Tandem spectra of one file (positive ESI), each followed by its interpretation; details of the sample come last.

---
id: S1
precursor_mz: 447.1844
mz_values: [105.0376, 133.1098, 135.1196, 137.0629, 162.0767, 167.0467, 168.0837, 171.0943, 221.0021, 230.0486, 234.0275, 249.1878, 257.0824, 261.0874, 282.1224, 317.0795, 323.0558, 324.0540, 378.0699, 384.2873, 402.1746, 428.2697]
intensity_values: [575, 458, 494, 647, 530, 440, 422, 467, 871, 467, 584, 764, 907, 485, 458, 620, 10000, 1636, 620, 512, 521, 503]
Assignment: Ion formula C25H28NaO6+; adduct and structure open. A better scan would help confirm this. tR 11.2 min.

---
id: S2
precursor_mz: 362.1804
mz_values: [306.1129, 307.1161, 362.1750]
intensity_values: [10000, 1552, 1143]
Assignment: C23H24NO3+; most likely C23H23NO3 as [M+H]+. No structure assigned. A better scan would help confirm this. Estimated probability 0.89. tR 12.9 min.
Possible structures for C23H23NO3 [M+H]+ (probability): 0.19 severifoline, CC(C)=CCc1c2c(c3[nH]c4ccccc4c(=O)c3c1O)C=CC(C)(C)O2; 0.81 not listed
Fragment ions: m/z 306.1129 C19H16NO3+ loss of C4H8; m/z 362.1750 C23H24NO3+ precursor

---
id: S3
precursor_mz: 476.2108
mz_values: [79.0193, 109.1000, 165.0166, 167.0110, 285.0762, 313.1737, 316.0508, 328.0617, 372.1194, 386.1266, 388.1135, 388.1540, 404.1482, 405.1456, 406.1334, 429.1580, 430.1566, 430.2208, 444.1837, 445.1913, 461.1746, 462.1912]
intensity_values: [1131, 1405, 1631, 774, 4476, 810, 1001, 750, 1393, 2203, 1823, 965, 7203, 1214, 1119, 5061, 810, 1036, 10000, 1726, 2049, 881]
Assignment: Losses from the precursor: CH4O to 444.1837. Small ions: 79.0193 C5H3O+. No confident formula. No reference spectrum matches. tR 12.4 min.

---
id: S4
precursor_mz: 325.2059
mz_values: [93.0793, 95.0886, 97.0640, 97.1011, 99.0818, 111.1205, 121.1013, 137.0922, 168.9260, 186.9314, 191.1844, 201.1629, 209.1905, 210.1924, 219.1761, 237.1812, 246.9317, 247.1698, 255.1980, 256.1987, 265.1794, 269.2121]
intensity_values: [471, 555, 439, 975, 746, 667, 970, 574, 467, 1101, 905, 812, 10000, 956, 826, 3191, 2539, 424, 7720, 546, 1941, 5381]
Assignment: Small ions: 121.1013 C9H13+, 99.0818 C6H11O+, 97.1011 C7H13+. No confident formula. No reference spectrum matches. tR 10.9 min.

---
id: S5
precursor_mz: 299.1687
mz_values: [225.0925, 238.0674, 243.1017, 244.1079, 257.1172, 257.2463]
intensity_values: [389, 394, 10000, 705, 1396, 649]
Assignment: C19H23O3+; most likely C19H22O3 as [M+H]+. No structure assigned. Estimated probability 0.70. tR 11.4 min.
Fragment ions: m/z 243.1017 C15H15O3+ loss of C4H8; m/z 257.1172 C16H17O3+ loss of C3H6

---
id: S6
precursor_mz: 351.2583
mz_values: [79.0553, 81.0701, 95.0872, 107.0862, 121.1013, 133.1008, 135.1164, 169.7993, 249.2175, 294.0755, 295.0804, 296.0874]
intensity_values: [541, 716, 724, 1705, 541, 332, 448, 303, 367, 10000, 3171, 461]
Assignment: Small ions: 121.1013 C9H13+, 107.0862 C8H11+, 81.0701 C6H9+, 79.0553 C6H7+. No confident formula. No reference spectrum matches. tR 11.8 min.

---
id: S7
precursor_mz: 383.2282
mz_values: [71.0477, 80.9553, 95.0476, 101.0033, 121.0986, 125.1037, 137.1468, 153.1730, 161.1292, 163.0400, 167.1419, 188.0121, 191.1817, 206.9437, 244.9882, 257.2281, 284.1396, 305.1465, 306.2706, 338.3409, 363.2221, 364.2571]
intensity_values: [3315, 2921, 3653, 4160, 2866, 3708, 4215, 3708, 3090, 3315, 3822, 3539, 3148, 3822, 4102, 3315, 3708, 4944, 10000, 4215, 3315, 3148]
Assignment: Losses from the precursor: HF to 363.2221. No confident formula. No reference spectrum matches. tR 14.6 min.

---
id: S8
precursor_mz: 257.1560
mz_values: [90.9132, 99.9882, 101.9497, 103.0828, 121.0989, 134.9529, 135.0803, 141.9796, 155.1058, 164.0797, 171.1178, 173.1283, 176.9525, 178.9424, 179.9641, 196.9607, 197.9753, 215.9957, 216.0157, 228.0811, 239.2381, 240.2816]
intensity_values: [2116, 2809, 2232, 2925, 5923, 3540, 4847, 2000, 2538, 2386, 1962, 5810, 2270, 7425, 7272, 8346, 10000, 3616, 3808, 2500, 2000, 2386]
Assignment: Small ions: 171.1178 C13H15+. No confident formula. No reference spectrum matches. tR 11.9 min.

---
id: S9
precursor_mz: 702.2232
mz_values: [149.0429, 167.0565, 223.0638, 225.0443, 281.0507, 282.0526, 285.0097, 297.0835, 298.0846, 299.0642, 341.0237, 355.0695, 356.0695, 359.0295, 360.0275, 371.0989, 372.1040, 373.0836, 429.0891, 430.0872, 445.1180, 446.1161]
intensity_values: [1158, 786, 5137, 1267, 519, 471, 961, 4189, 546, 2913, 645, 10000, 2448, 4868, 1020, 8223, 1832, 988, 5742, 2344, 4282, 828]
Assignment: Reads as siloxane background ion. Estimated probability 0.95. tR 16.3 min.

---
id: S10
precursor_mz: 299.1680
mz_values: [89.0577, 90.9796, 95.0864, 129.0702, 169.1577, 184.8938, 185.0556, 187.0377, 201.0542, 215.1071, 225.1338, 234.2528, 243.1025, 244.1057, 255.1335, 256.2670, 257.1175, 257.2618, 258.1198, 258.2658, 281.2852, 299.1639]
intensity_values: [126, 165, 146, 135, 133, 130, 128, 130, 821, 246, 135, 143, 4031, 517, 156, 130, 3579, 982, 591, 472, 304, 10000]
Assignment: Formula candidates: C19H23O3+ 0.29. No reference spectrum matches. tR 14.8 min.

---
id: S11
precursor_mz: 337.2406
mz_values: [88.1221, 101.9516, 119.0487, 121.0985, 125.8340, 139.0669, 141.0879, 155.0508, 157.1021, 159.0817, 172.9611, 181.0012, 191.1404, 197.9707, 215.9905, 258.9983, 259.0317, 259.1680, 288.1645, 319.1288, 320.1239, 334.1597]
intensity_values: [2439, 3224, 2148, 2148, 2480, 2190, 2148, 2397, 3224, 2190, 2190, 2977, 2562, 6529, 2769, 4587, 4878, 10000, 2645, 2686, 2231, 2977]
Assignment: No confident formula. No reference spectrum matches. tR 10.4 min.

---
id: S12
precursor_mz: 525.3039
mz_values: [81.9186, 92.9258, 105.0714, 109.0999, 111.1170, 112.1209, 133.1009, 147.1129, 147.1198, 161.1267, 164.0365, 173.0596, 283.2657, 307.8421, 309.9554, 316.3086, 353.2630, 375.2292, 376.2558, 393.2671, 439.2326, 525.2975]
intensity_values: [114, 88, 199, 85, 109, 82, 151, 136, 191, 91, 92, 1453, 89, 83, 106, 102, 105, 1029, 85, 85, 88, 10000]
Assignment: Small ions: 111.1170 C8H15+, 105.0714 C8H9+. No confident formula. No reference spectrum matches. tR 15.7 min.

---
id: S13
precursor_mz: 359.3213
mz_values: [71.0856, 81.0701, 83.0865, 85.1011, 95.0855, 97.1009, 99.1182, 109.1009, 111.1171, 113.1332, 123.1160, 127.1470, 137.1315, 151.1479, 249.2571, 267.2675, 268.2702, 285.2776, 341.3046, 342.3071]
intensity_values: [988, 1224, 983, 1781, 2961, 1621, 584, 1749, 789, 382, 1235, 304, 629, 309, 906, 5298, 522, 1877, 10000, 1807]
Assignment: Probably MG 18:0, C21H42O4, as [M+H]+. Estimated probability 0.78. tR 14.6 min.
Fragment ions: m/z 71.0856 C5H11+; m/z 81.0701 C6H9+; m/z 83.0865 C6H11+; m/z 85.1011 C6H13+; m/z 95.0855 C7H11+; m/z 97.1009 C7H13+; m/z 99.1182 C7H15+; m/z 109.1009 C8H13+; m/z 111.1171 C8H15+; m/z 123.1160 C9H15+; m/z 137.1315 C10H17+; m/z 249.2571 C18H33+; m/z 267.2675 C18H35O+ loss of C3H8O3; m/z 285.2776 C18H37O2+ loss of C3H6O2; m/z 341.3046 C21H41O3+ loss of H2O

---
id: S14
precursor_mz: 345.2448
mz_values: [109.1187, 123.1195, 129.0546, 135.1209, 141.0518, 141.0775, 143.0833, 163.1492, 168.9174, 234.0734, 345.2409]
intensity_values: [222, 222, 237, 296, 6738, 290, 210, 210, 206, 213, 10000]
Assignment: Best ion formula, uncertain: C22H33O3+. tR 13.1 min.

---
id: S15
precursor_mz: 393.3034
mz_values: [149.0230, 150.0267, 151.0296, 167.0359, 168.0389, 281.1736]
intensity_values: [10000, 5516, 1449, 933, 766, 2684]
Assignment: Best ion formula, uncertain: C22H42NaO4+. A better scan would help confirm this. tR 15.7 min.

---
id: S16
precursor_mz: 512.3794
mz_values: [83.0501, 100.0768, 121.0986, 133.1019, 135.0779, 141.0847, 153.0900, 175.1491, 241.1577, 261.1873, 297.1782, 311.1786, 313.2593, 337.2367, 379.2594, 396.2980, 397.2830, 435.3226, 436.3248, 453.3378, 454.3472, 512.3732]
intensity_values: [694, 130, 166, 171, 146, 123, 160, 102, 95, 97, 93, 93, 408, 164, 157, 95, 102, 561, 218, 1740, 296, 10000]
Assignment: Small ions: 133.1019 C10H13+, 100.0768 C5H10NO+, 83.0501 C5H7O+. No confident formula. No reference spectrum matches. tR 12.8 min.

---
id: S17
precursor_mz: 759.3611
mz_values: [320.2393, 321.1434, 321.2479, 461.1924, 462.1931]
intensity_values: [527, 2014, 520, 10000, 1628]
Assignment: Formula candidates: C42H55N4O5S2+ 0.09. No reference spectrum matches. tR 11.6 min.

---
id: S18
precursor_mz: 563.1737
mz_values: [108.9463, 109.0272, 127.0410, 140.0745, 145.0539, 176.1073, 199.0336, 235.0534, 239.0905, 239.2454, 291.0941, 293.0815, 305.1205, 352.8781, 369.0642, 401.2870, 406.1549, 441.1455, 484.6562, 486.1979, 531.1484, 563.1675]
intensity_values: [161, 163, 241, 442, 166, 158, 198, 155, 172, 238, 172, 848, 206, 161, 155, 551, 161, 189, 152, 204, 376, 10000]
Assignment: Losses from the precursor: CH4O to 531.1484. No confident formula. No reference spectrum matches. tR 11.0 min.

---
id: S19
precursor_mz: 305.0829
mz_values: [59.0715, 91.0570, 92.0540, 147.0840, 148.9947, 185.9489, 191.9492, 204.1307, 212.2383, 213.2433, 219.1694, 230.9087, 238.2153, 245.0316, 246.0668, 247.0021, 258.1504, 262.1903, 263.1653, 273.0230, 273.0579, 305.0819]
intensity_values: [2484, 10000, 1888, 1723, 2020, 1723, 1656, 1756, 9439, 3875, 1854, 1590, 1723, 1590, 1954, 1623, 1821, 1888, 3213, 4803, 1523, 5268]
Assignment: Best ion formula, uncertain: C17H14NaO4+. Another ion of the same compound would help confirm this. tR 10.5 min.

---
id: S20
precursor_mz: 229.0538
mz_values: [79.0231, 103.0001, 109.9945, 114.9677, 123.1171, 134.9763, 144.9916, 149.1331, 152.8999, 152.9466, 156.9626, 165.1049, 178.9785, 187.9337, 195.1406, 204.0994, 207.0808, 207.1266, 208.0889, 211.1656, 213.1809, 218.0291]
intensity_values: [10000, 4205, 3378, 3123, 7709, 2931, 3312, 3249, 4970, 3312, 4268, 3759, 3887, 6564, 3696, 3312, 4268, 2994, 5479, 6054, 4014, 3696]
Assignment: No confident formula. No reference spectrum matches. tR 10.6 min.

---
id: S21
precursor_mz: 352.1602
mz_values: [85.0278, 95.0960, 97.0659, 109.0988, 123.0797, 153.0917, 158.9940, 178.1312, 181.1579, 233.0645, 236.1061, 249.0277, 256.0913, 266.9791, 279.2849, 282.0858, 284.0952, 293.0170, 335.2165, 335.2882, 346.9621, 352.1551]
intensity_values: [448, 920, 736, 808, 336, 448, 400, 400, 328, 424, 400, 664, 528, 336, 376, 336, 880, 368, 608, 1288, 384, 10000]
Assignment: Losses from the precursor: C5H8 to 284.0952. Small ions: 97.0659 C6H9O+. No confident formula. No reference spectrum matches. tR 13.2 min.

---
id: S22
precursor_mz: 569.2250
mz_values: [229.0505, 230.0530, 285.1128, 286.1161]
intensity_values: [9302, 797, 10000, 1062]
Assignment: Best ion formula, uncertain: C34H33O8+. A better scan would help confirm this. Estimated probability 0.81. tR 10.6 min.
Fragment ions: m/z 229.0505 C13H9O4+; m/z 285.1128 C17H17O4+

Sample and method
MS platform: Maxis II HD Bruker q-TOF
Preparation in this study: Natural product library plate 15 injected at 5 or 10 uL; Bruker Maxis II HD q-TOF, data-dependent MS/MS with varied filtering windows.
This injection: method: filtering window 2 Da; material: NIH natural products library plate 15
Study: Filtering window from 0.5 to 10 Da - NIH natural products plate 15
